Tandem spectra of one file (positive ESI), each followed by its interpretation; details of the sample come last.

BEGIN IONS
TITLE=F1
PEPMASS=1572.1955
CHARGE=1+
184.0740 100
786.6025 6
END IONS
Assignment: [2M+H]+ of PC 36:2, C44H84NO8P. This ion alone may not settle the call. Estimated probability 0.90. tR 11.2 min. Collision energy 27.5.
Peaks:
184.0740 = C5H15NO4P+

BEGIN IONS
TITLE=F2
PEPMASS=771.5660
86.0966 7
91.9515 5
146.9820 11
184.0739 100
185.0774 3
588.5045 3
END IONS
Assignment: A weak lead: PC 34:4, C42H76NO8P, [M+NH4]+. This scan alone may not settle the call. Estimated probability 0.62. The spectrum may be mixed. tR 11.6 min. Collision energy 27.5.
Peaks:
86.0966 = C5H12N+
184.0739 = C5H15NO4P+

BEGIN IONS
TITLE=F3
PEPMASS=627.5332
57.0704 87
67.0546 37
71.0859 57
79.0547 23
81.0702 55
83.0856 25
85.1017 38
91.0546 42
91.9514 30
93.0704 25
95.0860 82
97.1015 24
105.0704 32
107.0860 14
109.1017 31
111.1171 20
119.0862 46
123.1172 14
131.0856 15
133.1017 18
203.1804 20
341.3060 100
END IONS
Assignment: Ion formula probably C41H71O4+. Estimated probability 0.51. tR 11.3 min. Collision energy 27.5.
Peaks:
57.0704 = C4H9+
67.0546 = C5H7+
71.0859 = C5H11+
79.0547 = C6H7+
81.0702 = C6H9+
83.0856 = C6H11+
85.1017 = C6H13+
91.0546 = C7H7+
93.0704 = C7H9+
95.0860 = C7H11+
97.1015 = C7H13+
105.0704 = C8H9+
107.0860 = C8H11+
109.1017 = C8H13+
111.1171 = C8H15+
119.0862 = C9H11+
123.1172 = C9H15+
131.0856 = C10H11+
133.1017 = C10H13+
203.1804 = C15H23+
341.3060 = C21H41O3+

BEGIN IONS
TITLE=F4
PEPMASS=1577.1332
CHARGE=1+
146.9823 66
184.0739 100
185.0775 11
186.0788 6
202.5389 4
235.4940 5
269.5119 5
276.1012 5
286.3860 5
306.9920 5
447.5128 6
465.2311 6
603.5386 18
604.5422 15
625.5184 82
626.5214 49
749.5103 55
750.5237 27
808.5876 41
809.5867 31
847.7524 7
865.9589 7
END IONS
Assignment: Ion formula probably C88H160N3O16P2+. This ion alone may not settle the call. Some main peaks are unassigned, so the spectrum may be mixed. tR 11.5 min. Collision energy 27.5.

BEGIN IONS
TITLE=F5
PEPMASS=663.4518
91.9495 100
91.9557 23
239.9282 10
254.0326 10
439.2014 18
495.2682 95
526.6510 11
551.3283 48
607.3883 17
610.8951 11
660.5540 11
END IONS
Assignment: Composition C42H64O4P+; not identified further. This scan alone may not settle the call. Estimated probability 0.97. tR 11.2 min. Collision energy 27.5.
Peaks:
439.2014 = C26H32O4P+
495.2682 = C30H40O4P+
551.3283 = C34H48O4P+
607.3883 = C38H56O4P+ (C4H8 lost)

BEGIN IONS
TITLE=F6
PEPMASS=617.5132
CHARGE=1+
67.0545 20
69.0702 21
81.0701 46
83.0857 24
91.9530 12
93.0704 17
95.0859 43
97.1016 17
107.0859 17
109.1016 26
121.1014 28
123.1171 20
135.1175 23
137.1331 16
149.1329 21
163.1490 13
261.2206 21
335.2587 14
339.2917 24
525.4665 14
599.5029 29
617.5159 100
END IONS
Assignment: Ion formula probably C39H69O5+. tR 11.2 min. Collision energy 27.5.
Peaks:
67.0545 = C5H7+
69.0702 = C5H9+
81.0701 = C6H9+
83.0857 = C6H11+
93.0704 = C7H9+
95.0859 = C7H11+
97.1016 = C7H13+
107.0859 = C8H11+
109.1016 = C8H13+
121.1014 = C9H13+
123.1171 = C9H15+
135.1175 = C10H15+
137.1331 = C10H17+
149.1329 = C11H17+
163.1490 = C12H19+
261.2206 = C18H29O+
335.2587 = C21H35O3+
339.2917 = C21H39O3+
525.4665 = C36H61O2+ (C3H8O3 lost)
599.5029 = C39H67O4+ (H2O lost)
617.5159 = precursor

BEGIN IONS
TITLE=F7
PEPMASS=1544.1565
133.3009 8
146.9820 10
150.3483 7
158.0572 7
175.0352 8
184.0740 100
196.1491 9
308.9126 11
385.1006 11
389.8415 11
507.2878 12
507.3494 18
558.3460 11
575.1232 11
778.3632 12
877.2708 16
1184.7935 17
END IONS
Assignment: Ion formula probably C86H165N2O16P2+. tR 11.5 min. Collision energy 27.5.
Peaks:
158.0572 = C3H13NO4P+
175.0352 = C5H7N2O5+
184.0740 = C5H15NO4P+

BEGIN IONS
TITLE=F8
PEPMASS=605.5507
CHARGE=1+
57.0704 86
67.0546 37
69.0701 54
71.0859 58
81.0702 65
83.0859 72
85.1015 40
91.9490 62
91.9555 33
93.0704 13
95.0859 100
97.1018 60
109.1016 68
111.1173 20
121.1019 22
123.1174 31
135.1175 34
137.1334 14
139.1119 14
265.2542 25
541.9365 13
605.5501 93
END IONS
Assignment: Ion formula probably C39H73O4+. Estimated probability 0.68. tR 11.6 min. Collision energy 27.5.
Peaks:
57.0704 = C4H9+
67.0546 = C5H7+
69.0701 = C5H9+
71.0859 = C5H11+
81.0702 = C6H9+
83.0859 = C6H11+
85.1015 = C6H13+
93.0704 = C7H9+
95.0859 = C7H11+
97.1018 = C7H13+
109.1016 = C8H13+
111.1173 = C8H15+
121.1019 = C9H13+
123.1174 = C9H15+
135.1175 = C10H15+
137.1334 = C10H17+
139.1119 = C9H15O+
265.2542 = C18H33O+
605.5501 = precursor

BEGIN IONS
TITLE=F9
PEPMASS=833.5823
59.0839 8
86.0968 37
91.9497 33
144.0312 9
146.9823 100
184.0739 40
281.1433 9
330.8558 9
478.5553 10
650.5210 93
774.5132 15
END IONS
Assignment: Likely the lipid PC 38:4 (C46H84NO8P, [M+Na]+). What was isolated is the M+1 isotope of that ion. Estimated probability 0.87. tR 11.3 min. Collision energy 27.5.

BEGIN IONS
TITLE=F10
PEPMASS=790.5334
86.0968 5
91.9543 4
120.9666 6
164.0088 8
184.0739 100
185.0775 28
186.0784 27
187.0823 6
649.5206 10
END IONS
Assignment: Ion formula probably C43H78NNaO8P+. Estimated probability 0.77. The spectrum may be mixed. tR 11.6 min. Collision energy 27.5.
Peaks:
86.0968 = C5H12N+
164.0088 = C2H8NNaO4P+

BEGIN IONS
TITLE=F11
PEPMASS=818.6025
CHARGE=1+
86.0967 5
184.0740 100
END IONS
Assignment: Ion C48H85NO7P+, likely [M+H]+ of C48H84NO7P; structure open. Class: Glycerophospholipids. Estimated probability 0.89. tR 11.4 min. Collision energy 27.5.
Peaks:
86.0967 = C5H12N+
184.0740 = C5H15NO4P+

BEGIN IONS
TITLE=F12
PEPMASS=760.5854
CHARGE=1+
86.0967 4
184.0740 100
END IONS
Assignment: Ion C42H83NO8P+, likely [M+H]+ of C42H82NO8P; structure open. Estimated probability 0.86. tR 11.4 min. Collision energy 27.5.
Peaks:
184.0740 = C5H15NO4P+

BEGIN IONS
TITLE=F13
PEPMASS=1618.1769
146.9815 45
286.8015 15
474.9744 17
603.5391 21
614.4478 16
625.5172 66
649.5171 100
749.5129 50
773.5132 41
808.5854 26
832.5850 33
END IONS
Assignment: Ion formula probably C90H168N2NaO16P2+. This ion alone may not settle the call. Some main peaks are unassigned, so the spectrum may be mixed. tR 11.1 min. Collision energy 27.5.

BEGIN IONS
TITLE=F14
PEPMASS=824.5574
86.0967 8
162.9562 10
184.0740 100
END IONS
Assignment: Likely the lipid PC 36:2 (C44H84NO8P, [M+K]+). This ion alone may not settle the call. Estimated probability 0.86. The spectrum may be mixed. tR 11.4 min. Collision energy 27.5.
Peaks:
86.0967 = C5H12N+
162.9562 = C2H5KO4P+

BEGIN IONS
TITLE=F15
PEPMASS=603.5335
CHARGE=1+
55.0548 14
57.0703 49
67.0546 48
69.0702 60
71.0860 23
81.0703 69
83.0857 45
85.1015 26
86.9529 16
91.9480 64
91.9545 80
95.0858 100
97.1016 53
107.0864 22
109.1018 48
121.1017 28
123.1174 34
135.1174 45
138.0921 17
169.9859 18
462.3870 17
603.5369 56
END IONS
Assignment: Ion C39H71O4+, likely [M+H-H2O]+ of C39H72O5; structure open. This scan alone may not settle the call. Estimated probability 0.76. tR 11.3 min. Collision energy 27.5.
Peaks:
55.0548 = C4H7+
57.0703 = C4H9+
67.0546 = C5H7+
69.0702 = C5H9+
71.0860 = C5H11+
81.0703 = C6H9+
83.0857 = C6H11+
85.1015 = C6H13+
95.0858 = C7H11+
97.1016 = C7H13+
107.0864 = C8H11+
109.1018 = C8H13+
121.1017 = C9H13+
123.1174 = C9H15+
135.1174 = C10H15+
603.5369 = precursor

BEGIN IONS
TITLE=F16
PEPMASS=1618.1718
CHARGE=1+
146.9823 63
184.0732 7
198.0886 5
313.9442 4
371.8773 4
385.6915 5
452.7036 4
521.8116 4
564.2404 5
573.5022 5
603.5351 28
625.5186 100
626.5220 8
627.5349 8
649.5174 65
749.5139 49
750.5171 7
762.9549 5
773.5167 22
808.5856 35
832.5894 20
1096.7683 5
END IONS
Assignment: Composition C90H168N2NaO16P2+; not identified further. This ion alone may not settle the call. Some main peaks are unassigned, so the spectrum may be mixed. tR 11.5 min. Collision energy 27.5.

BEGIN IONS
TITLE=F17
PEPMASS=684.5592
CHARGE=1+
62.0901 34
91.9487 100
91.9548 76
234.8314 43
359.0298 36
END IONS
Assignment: Likely inorganic or metal-containing ion. Estimated probability 0.65. tR 11.6 min. Collision energy 27.5.

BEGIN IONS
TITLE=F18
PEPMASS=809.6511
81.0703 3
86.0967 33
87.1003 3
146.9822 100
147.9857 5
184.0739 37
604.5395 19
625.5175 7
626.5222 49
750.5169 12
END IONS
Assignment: Composition C47H90N2O6P+; not identified further. This ion alone may not settle the call. The spectrum may be mixed. tR 11.5 min. Collision energy 27.5.

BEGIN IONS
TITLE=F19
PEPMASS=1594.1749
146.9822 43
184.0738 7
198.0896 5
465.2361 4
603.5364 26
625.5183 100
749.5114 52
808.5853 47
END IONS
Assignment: Ion formula probably C88H168N2NaO16P2+. This ion alone may not settle the call. Some main peaks are unassigned, so the spectrum may be mixed. tR 11.2 min. Collision energy 27.5.

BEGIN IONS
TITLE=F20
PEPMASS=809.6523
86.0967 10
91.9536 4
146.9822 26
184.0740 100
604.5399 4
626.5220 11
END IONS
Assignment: Ion C47H90N2O6P+, likely [M+H]+ of C47H89N2O6P; structure open. This scan alone may not settle the call. Estimated probability 0.77. The spectrum may be mixed. tR 11.1 min. Collision energy 27.5.
Peaks:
86.0967 = C5H12N+
184.0740 = C5H15NO4P+

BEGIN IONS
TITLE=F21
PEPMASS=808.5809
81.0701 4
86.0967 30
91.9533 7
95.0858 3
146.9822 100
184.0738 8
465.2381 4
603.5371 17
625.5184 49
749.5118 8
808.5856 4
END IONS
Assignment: Ion C44H84NNaO8P+, likely [M+Na]+ of C44H84NO8P; structure open. Class: Glycerophospholipids. Estimated probability 0.72. tR 11.3 min. Collision energy 27.5.
Peaks:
86.0967 = C5H12N+
146.9822 = C2H5NaO4P+
749.5118 = C41H75NaO8P+ (C3H9N lost)
808.5856 = precursor

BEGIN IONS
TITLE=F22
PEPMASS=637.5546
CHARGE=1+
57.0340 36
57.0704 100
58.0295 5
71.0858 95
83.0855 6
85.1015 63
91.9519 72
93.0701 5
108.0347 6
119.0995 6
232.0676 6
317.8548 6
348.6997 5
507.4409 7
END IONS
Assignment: Fragments with one fitting formula: 93.0701 C7H9+, 85.1015 C6H13+, 83.0855 C6H11+, 71.0858 C5H11+, 57.0704 C4H9+, 57.0340 C3H5O+. tR 11.5 min. Collision energy 27.5.

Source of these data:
Species: Mus musculus
Instrument: Thermo Q Exactive Orbitrap
Medium: high-fat diet
Treatment: dimethyl fumarate
Material: blood plasma
This injection: sample source: Plasma; diet: HFD; chromatography: Reversed phase; Thermo Acclaim C30 (150 x 2.1mm,3um)
Project: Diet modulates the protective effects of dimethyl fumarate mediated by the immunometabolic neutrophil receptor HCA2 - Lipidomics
